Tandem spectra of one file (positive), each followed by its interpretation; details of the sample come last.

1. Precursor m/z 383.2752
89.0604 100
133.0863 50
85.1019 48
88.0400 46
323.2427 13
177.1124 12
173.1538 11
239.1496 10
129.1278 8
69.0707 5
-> C17H39N2O7+; most likely C17H35NO7 as [M+NH4]+. No structure assigned. Elutes at 16.1 min.
Ranked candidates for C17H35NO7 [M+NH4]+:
  CCCCCCOCCOCCOCCOCCOCCOC(N)=O (in silico): 0.20
  other: 0.80
Annotated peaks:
  m/z 69.0707 C5H9+
  m/z 85.1019 C6H13+
  m/z 88.0400 C3H6NO2+
  m/z 89.0604 C4H9O2+
  m/z 129.1278 C8H17O+
  m/z 133.0863 C6H13O3+
  m/z 173.1538 C10H21O2+
  m/z 177.1124 C8H17O4+
  m/z 239.1496 C10H23O6+

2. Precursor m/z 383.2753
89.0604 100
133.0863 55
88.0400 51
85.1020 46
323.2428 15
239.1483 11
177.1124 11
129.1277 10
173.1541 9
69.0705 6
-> C17H39N2O7+; most likely C17H35NO7 as [M+NH4]+. No structure assigned. Elutes at 16.2 min.
Ranked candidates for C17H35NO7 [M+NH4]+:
  CCCCCCOCCOCCOCCOCCOCCOC(N)=O (in silico): 0.20
  other: 0.80
Annotated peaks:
  m/z 69.0705 C5H9+
  m/z 85.1020 C6H13+
  m/z 88.0400 C3H6NO2+
  m/z 89.0604 C4H9O2+
  m/z 129.1277 C8H17O+
  m/z 133.0863 C6H13O3+
  m/z 173.1541 C10H21O2+
  m/z 177.1124 C8H17O4+

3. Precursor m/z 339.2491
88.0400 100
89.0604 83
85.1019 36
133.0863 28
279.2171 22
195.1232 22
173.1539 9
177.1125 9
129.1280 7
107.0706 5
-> C15H35N2O6+; most likely C15H31NO6 as [M+NH4]+. No structure assigned. Elutes at 16.2 min.
Ranked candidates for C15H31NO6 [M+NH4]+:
  CCCCCCOCCOCCOCCOCCOC(N)=O (in silico): 0.21
  other: 0.79
Annotated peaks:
  m/z 85.1019 C6H13+
  m/z 88.0400 C3H6NO2+
  m/z 89.0604 C4H9O2+
  m/z 107.0706 C4H11O3+
  m/z 129.1280 C8H17O+
  m/z 133.0863 C6H13O3+
  m/z 173.1539 C10H21O2+
  m/z 177.1125 C8H17O4+
  m/z 195.1232 C8H19O5+
  m/z 279.2171 C14H31O5+ (CH4N2O lost)

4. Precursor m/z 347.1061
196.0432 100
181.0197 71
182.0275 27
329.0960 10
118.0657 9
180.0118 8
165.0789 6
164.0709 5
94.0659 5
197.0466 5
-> C17H19N2O4S+; most likely C17H18N2O4S as [M+H]+. No structure assigned. Elutes at 16.2 min.
Annotated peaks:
  m/z 94.0659 C6H8N+
  m/z 118.0657 C8H8N+
  m/z 164.0709 C9H10NO2+
  m/z 180.0118 C8H6NO2S+
  m/z 181.0197 C8H7NO2S+•
  m/z 182.0275 C8H8NO2S+
  m/z 196.0432 C9H10NO2S+
  m/z 329.0960 C17H17N2O3S+ (H2O lost)

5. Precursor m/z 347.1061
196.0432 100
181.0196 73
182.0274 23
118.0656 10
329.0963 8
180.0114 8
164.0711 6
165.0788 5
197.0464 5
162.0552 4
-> C17H19N2O4S+; most likely C17H18N2O4S as [M+H]+. No structure assigned. Elutes at 16.2 min.
Annotated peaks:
  m/z 118.0656 C8H8N+
  m/z 162.0552 C9H8NO2+
  m/z 164.0711 C9H10NO2+
  m/z 181.0196 C8H7NO2S+•
  m/z 182.0274 C8H8NO2S+
  m/z 196.0432 C9H10NO2S+
  m/z 329.0963 C17H17N2O3S+ (H2O lost)

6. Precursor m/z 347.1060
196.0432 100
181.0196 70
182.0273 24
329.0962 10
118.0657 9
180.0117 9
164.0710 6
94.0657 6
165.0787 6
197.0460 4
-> C17H19N2O4S+; most likely C17H18N2O4S as [M+H]+. No structure assigned. Elutes at 16.1 min.
Annotated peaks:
  m/z 94.0657 C6H8N+
  m/z 118.0657 C8H8N+
  m/z 164.0710 C9H10NO2+
  m/z 180.0117 C8H6NO2S+
  m/z 181.0196 C8H7NO2S+•
  m/z 182.0273 C8H8NO2S+
  m/z 196.0432 C9H10NO2S+
  m/z 329.0962 C17H17N2O3S+ (H2O lost)

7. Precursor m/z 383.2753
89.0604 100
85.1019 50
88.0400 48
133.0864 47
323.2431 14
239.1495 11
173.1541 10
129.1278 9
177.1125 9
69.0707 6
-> C17H39N2O7+; most likely C17H35NO7 as [M+NH4]+. No structure assigned. Elutes at 16.2 min.
Ranked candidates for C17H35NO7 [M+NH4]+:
  CCCCCCOCCOCCOCCOCCOCCOC(N)=O (in silico): 0.20
  other: 0.80
Annotated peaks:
  m/z 69.0707 C5H9+
  m/z 85.1019 C6H13+
  m/z 88.0400 C3H6NO2+
  m/z 89.0604 C4H9O2+
  m/z 129.1278 C8H17O+
  m/z 133.0864 C6H13O3+
  m/z 173.1541 C10H21O2+
  m/z 177.1125 C8H17O4+
  m/z 239.1495 C10H23O6+
  m/z 323.2431 C16H35O6+ (CH4N2O lost)

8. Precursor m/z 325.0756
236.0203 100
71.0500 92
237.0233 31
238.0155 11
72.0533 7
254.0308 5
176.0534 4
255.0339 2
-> Small ions: 71.0500 C4H7O+. Formula candidates: C10H14N4NaO7+, score 0.61. If right, neutral C10H14N4O7, [M+Na]+. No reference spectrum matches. Elutes at 16.2 min.

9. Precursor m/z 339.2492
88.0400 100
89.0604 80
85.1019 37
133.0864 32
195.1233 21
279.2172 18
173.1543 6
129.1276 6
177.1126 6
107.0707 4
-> C15H35N2O6+; most likely C15H31NO6 as [M+NH4]+. No structure assigned. Elutes at 16.2 min.
Ranked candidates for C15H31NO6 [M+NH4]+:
  CCCCCCOCCOCCOCCOCCOC(N)=O (in silico): 0.21
  other: 0.79
Annotated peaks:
  m/z 85.1019 C6H13+
  m/z 88.0400 C3H6NO2+
  m/z 89.0604 C4H9O2+
  m/z 107.0707 C4H11O3+
  m/z 129.1276 C8H17O+
  m/z 133.0864 C6H13O3+
  m/z 173.1543 C10H21O2+
  m/z 177.1126 C8H17O4+
  m/z 195.1233 C8H19O5+
  m/z 279.2172 C14H31O5+ (CH4N2O lost)

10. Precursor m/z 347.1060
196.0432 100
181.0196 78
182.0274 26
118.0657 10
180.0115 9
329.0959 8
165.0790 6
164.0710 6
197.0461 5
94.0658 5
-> C17H19N2O4S+; most likely C17H18N2O4S as [M+H]+. No structure assigned. Elutes at 16.2 min.
Annotated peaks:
  m/z 94.0658 C6H8N+
  m/z 118.0657 C8H8N+
  m/z 164.0710 C9H10NO2+
  m/z 180.0115 C8H6NO2S+
  m/z 181.0196 C8H7NO2S+•
  m/z 182.0274 C8H8NO2S+
  m/z 196.0432 C9H10NO2S+
  m/z 329.0959 C17H17N2O3S+ (H2O lost)

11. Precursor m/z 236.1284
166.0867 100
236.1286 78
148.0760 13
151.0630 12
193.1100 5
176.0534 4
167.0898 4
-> C13H18NO3+; most likely C13H17NO3 as [M+H]+. No structure assigned. Elutes at 16.2 min.
Ranked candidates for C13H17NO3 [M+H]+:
  CN(C)c1ccc(C(=O)OCC=CCO)cc1 (in silico): 0.09
  CC(=O)C(C)OC(=O)c1ccc(N(C)C)cc1 (in silico): 0.03
  other: 0.88
Annotated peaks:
  m/z 148.0760 C9H10NO+ (C4H8O2 lost)
  m/z 151.0630 C8H9NO2+•
  m/z 166.0867 C9H12NO2+ (C4H6O lost)
  m/z 236.1286 C13H18NO3+ (precursor)

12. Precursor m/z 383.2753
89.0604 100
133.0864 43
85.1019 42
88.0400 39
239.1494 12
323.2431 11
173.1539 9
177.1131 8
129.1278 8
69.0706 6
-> C17H39N2O7+; most likely C17H35NO7 as [M+NH4]+. No structure assigned. Elutes at 16.2 min.
Ranked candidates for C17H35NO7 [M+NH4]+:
  CCCCCCOCCOCCOCCOCCOCCOC(N)=O (in silico): 0.20
  other: 0.80
Annotated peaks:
  m/z 69.0706 C5H9+
  m/z 85.1019 C6H13+
  m/z 88.0400 C3H6NO2+
  m/z 89.0604 C4H9O2+
  m/z 129.1278 C8H17O+
  m/z 133.0864 C6H13O3+
  m/z 173.1539 C10H21O2+
  m/z 177.1131 C8H17O4+
  m/z 239.1494 C10H23O6+

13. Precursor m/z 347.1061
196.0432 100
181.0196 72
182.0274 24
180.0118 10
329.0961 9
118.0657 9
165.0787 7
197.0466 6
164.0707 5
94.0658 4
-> C17H19N2O4S+; most likely C17H18N2O4S as [M+H]+. No structure assigned. Elutes at 16.2 min.
Annotated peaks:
  m/z 118.0657 C8H8N+
  m/z 164.0707 C9H10NO2+
  m/z 180.0118 C8H6NO2S+
  m/z 181.0196 C8H7NO2S+•
  m/z 182.0274 C8H8NO2S+
  m/z 196.0432 C9H10NO2S+
  m/z 329.0961 C17H17N2O3S+ (H2O lost)

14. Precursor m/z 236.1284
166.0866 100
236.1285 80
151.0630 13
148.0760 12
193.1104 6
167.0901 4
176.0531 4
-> C13H18NO3+; most likely C13H17NO3 as [M+H]+. No structure assigned. Elutes at 16.2 min.
Ranked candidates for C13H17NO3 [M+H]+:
  CN(C)c1ccc(C(=O)OCC=CCO)cc1 (in silico): 0.09
  CC(=O)C(C)OC(=O)c1ccc(N(C)C)cc1 (in silico): 0.03
  other: 0.88
Annotated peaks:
  m/z 148.0760 C9H10NO+ (C4H8O2 lost)
  m/z 151.0630 C8H9NO2+•
  m/z 166.0866 C9H12NO2+ (C4H6O lost)
  m/z 236.1285 C13H18NO3+ (precursor)

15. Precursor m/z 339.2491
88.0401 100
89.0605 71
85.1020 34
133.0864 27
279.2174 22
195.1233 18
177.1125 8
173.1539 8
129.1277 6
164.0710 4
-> C15H35N2O6+; most likely C15H31NO6 as [M+NH4]+. No structure assigned. Elutes at 16.2 min.
Ranked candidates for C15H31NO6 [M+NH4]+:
  CCCCCCOCCOCCOCCOCCOC(N)=O (in silico): 0.21
  other: 0.79
Annotated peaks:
  m/z 85.1020 C6H13+
  m/z 88.0401 C3H6NO2+
  m/z 89.0605 C4H9O2+
  m/z 129.1277 C8H17O+
  m/z 133.0864 C6H13O3+
  m/z 164.0710 C9H10NO2+
  m/z 173.1539 C10H21O2+
  m/z 177.1125 C8H17O4+
  m/z 195.1233 C8H19O5+
  m/z 279.2174 C14H31O5+ (CH4N2O lost)

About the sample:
Source given for the study: environmental samples
Method: hydroxyl derivatization
Title: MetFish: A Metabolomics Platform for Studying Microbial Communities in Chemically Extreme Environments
